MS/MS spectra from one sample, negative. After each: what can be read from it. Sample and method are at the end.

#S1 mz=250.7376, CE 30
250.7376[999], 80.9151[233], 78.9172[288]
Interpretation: Likely inorganic or metal-containing ion. Observed at 271 s.

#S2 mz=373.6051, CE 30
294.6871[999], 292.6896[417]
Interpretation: Likely inorganic or metal-containing ion. Observed at 272 s.

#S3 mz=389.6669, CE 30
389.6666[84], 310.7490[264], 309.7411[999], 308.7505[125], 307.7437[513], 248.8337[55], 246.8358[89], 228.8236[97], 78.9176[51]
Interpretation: Likely inorganic or metal-containing ion. Observed at 273 s.

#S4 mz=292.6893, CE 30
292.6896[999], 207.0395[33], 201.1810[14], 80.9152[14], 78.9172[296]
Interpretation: Likely inorganic or metal-containing ion. Observed at 273 s.

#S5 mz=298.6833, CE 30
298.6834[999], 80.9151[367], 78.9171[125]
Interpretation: Likely inorganic or metal-containing ion. Observed at 273 s.

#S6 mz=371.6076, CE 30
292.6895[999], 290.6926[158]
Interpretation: Likely inorganic or metal-containing ion. Observed at 275 s.

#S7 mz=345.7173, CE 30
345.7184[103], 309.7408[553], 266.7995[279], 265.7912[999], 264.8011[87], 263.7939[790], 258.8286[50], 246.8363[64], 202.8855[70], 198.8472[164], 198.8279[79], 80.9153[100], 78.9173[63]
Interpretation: Likely inorganic or metal-containing ion. Observed at 275 s.

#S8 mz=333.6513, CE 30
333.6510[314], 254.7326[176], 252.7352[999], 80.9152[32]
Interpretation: Likely inorganic or metal-containing ion. Observed at 275 s.

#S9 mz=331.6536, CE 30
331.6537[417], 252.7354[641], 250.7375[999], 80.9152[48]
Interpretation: Likely inorganic or metal-containing ion. Observed at 276 s.

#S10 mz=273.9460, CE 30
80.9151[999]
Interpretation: Likely inorganic or metal-containing ion. Observed at 276 s.

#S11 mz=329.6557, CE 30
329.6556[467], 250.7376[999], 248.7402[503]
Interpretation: Likely inorganic or metal-containing ion. Observed at 276 s.

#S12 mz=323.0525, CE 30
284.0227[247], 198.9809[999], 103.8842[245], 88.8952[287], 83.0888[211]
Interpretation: Likely inorganic or metal-containing ion. Observed at 299 s.

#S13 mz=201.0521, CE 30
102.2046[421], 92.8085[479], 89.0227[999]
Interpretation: Ion C6H14ClO5-, likely [M+Cl]- of C6H14O5; structure open. This ion alone may not settle the call. Observed at 327 s.
Peak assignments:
- 89.0227 C3H5O3- loss of C3H9ClO2

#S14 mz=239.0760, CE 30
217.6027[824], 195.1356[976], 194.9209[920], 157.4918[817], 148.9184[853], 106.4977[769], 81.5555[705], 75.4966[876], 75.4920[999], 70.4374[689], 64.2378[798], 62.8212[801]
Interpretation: Tentative composition C8H15O8-. Much of the strong signal is not assigned to this ion. Observed at 330 s.

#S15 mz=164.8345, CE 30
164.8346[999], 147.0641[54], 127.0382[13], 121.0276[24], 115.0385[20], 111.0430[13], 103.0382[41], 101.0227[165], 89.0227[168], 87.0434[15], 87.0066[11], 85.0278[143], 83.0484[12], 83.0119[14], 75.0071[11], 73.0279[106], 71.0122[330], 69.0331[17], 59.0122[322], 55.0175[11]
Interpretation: Unknown. The spectrum may be mixed. Observed at 331 s.

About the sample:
Organism or sample type: Homo sapiens
MS platform: Thermo Q Exactive Plus Orbitrap
Preparation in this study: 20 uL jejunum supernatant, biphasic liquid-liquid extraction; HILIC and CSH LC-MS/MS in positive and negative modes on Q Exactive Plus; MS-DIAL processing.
Method: HILIC, negative mode
Material: jejunum lumen supernatant
Time: time point 1
Sample: factor: Time point 1
Project: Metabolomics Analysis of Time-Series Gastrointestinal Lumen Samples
